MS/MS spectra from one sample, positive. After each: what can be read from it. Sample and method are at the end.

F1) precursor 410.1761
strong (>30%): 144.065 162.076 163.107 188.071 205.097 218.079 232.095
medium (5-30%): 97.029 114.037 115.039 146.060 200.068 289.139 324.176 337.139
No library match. No formula scored well. By mass alone: 163.107 C6H15N2O3+, 144.065 C6H10NO3+, 115.039 C5H7O3+. tR 1.3 min.

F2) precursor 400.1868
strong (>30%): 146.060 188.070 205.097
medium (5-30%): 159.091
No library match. Candidate ion formulas, none certain: C21H26N3O5+, score 0.57. If right, neutral C21H25N3O5, [M+H]+. Under C21H26N3O5+: assigned ions: 205.097 C11H13N2O2+, 188.070 C11H10NO2+, 159.091 C10H11N2+, 146.060 C9H8NO+. tR 1.1 min.

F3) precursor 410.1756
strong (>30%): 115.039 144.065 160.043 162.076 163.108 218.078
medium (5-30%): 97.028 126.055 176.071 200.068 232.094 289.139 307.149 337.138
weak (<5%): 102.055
Reads as magnesium adduct ion (MgC17H31O8Na+). (p = 0.53). tR 1.5 min.

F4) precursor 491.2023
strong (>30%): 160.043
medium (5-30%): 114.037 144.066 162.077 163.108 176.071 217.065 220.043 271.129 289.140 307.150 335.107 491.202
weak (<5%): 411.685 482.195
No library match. Candidate ion formulas, none certain: C25H35N2O4S2+, score 0.11. By mass alone: 144.066 C6H10NO3+. tR 1.6 min.

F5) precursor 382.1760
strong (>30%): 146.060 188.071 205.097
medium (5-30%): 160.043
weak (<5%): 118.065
Ion formula probably C21H24N3O4+. (p = 0.61). tR 1.2 min.
Peak assignments: m/z 118.065 C8H8N+ | m/z 146.060 C9H8NO+ | m/z 188.071 C11H10NO2+ loss of C10H14N2O2 | m/z 205.097 C11H13N2O2+ loss of C10H11NO2

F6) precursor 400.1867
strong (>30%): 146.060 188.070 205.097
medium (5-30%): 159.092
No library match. Candidate ion formulas, none certain: C21H26N3O5+, score 0.59. If right, neutral C21H25N3O5, [M+H]+. Under C21H26N3O5+: peaks explained: 205.097 C11H13N2O2+, 188.070 C11H10NO2+, 159.092 C10H11N2+, 146.060 C9H8NO+. tR 1.1 min.

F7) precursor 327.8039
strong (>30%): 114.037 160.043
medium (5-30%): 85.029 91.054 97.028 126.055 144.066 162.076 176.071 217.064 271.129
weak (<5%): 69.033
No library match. No formula scored well. By mass alone: 91.054 C7H7+, 85.029 C4H5O2+. Often a marker: 91.054 (benzyl or tropylium); isomers are possible. tR 1.7 min.

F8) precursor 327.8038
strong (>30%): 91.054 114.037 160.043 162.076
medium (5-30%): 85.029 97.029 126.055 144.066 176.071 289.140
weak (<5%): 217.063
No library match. No formula scored well. By mass alone: 91.054 C7H7+, 85.029 C4H5O2+. Often a marker: 91.054 (benzyl or tropylium); isomers are possible. tR 1.9 min.

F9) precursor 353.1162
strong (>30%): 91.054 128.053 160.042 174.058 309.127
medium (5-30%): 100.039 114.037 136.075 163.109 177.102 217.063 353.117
Tentatively Benzylpenicilloic acid, CC1(C)SC(C(NC(=O)Cc2ccccc2)C(=O)O)NC1C(=O)O (C16H20N2O5S, [M+H]+). (p = 0.70). tR 1.9 min.
Structure candidates for C16H20N2O5S [M+H]+, most likely first: Benzylpenicilloic acid, CC1(C)SC(C(NC(=O)Cc2ccccc2)C(=O)O)NC1C(=O)O 0.70 | CC1(C)C(C(=O)O)N2C(=O)C(NC(=O)Cc3ccccc3)C2[SH]1O 0.07 | something else 0.23
Peak assignments: m/z 91.054 C7H7+ | m/z 100.039 C4H6NO2+ | m/z 114.037 C5H8NS+ | m/z 128.053 C6H10NS+ | m/z 136.075 C8H10NO+ | m/z 160.042 C6H10NO2S+ loss of C10H11NO3 | m/z 163.109 C6H15N2O3+ loss of C10H6O2S | m/z 174.058 C7H12NO2S+ loss of C9H9NO3 | m/z 177.102 C10H13N2O+ loss of C6H8O4S | m/z 217.063 C8H13N2O3S+ loss of C8H8O2 | m/z 309.127 C15H21N2O3S+ loss of CO2 | m/z 353.117 C16H21N2O5S+ (precursor)

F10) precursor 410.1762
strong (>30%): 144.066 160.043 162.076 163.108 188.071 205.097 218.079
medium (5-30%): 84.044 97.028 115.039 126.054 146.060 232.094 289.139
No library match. No formula scored well. By mass alone: 144.066 C6H10NO3+, 115.039 C5H7O3+, 84.044 C4H6NO+. tR 1.3 min.

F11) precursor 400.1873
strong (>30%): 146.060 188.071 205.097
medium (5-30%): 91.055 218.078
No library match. Candidate ion formulas, none certain: C21H26N3O5+, score 0.46. By mass alone: 91.055 C7H7+. tR 1.4 min.

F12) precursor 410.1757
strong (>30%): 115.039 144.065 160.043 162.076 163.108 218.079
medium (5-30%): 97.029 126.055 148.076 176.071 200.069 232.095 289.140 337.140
Reads as magnesium adduct ion (MgC17H31O8Na+). (p = 0.53). tR 1.6 min.

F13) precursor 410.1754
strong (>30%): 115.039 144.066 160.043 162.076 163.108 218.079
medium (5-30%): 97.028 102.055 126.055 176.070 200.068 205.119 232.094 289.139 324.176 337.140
Reads as magnesium adduct ion (MgC17H31O8Na+). (p = 0.53). tR 1.8 min.

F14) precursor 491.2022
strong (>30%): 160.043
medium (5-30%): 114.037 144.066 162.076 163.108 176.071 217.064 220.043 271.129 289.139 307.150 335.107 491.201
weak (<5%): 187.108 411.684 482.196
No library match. Candidate ion formulas, none certain: C25H35N2O4S2+, score 0.12. By mass alone: 144.066 C6H10NO3+. tR 1.5 min.

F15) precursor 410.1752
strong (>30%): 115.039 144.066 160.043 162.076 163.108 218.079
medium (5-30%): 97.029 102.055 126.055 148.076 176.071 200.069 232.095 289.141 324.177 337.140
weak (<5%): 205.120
Reads as magnesium adduct ion (MgC17H31O8Na+). (p = 0.53). tR 1.8 min.

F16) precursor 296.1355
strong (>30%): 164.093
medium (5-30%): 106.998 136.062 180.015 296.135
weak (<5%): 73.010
Likely n6-ethyladenosine, CCNc1ncnc2c1ncn2C1OC(CO)C(O)C1O or a close isomer (C12H17N5O4, [M+H]+). Likely class: Purine nucleosides. (p = 0.78). tR 1.2 min.
Structure candidates for C12H17N5O4 [M+H]+, most likely first: n6-ethyladenosine, CCNc1ncnc2c1ncn2C1OC(CO)C(O)C1O 0.35 | N6,N6-Dimethyladenosine, CN(C)c1ncnc2c1ncn2C1OC(CO)C(O)C1O 0.17 | CCNc1ncnc2c1cnn2C1OC(CO)C(O)C1O 0.03 | something else 0.45
Peak assignments: m/z 164.093 C7H10N5+ loss of C5H8O4 | m/z 296.135 C12H18N5O4+ (precursor)

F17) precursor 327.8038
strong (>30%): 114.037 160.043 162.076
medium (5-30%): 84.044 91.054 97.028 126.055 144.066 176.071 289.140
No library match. No formula scored well. By mass alone: 91.054 C7H7+, 84.044 C4H6NO+. Often a marker: 91.054 (benzyl or tropylium); isomers are possible. tR 1.9 min.

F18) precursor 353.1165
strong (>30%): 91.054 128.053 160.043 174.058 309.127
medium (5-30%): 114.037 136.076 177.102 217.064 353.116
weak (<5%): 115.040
Tentatively Benzylpenicilloic acid, CC1(C)SC(C(NC(=O)Cc2ccccc2)C(=O)O)NC1C(=O)O (C16H20N2O5S, [M+H]+). Likely class: Carboxylic acids and derivatives. (p = 0.70). tR 1.7 min.
Structure candidates for C16H20N2O5S [M+H]+, most likely first: Benzylpenicilloic acid, CC1(C)SC(C(NC(=O)Cc2ccccc2)C(=O)O)NC1C(=O)O 0.70 | CC1(C)C(C(=O)O)N2C(=O)C(NC(=O)Cc3ccccc3)C2[SH]1O 0.07 | something else 0.23
Peak assignments: m/z 91.054 C7H7+ | m/z 114.037 C5H8NS+ | m/z 128.053 C6H10NS+ | m/z 136.076 C8H10NO+ | m/z 160.043 C6H10NO2S+ loss of C10H11NO3 | m/z 174.058 C7H12NO2S+ loss of C9H9NO3 | m/z 177.102 C10H13N2O+ loss of C6H8O4S | m/z 217.064 C8H13N2O3S+ loss of C8H8O2 | m/z 309.127 C15H21N2O3S+ loss of CO2 | m/z 353.116 C16H21N2O5S+ (precursor)

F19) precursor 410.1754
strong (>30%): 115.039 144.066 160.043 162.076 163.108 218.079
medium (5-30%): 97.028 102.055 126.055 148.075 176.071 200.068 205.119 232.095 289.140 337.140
Reads as magnesium adduct ion (MgC17H31O8Na+). (p = 0.53). tR 1.8 min.

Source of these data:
Organism: Mus musculus
Mass spectrometer: impact II
Preparation in this study: Extracts of adherent cells and conditioned media analysed by LC-MS/MS on a Bruker impact II qTOF.
Treatment: exposed to B. thailandensis
Time: 24 h post exposure
Strain: RAW264.7
Material: conditioned medium
Dose: MOI 200
Study: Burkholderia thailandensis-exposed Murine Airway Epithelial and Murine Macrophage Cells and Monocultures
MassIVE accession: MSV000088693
